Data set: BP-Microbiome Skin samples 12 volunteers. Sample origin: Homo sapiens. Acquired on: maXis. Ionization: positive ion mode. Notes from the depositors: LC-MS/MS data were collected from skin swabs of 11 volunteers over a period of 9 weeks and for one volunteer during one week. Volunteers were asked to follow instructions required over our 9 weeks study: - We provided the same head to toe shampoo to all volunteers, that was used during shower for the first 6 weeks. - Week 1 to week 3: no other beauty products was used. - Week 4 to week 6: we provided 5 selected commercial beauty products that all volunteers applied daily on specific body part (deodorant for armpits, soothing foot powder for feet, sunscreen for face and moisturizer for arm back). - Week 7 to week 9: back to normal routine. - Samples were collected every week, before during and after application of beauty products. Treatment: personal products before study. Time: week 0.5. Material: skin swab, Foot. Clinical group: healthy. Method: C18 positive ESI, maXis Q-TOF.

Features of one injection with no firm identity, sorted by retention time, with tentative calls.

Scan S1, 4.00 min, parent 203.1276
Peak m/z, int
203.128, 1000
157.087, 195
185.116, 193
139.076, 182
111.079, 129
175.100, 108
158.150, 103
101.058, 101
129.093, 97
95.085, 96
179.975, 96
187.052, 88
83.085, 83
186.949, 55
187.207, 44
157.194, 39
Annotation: Tentative composition C10H19O4+.

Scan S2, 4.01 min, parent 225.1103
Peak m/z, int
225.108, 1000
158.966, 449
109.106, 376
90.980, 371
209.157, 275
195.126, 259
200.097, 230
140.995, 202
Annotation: The ion is C10H18NaO4+. This ion alone may not settle the call. Some main peaks are unassigned, so the spectrum may be mixed.

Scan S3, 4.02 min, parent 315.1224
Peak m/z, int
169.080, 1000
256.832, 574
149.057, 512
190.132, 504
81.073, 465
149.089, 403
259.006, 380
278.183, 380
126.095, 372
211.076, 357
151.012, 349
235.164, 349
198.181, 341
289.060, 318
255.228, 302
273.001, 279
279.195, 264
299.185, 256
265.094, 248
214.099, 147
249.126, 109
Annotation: Tentative composition C18H19O5+. This ion alone may not settle the call. Some main peaks are unassigned, so the spectrum may be mixed.
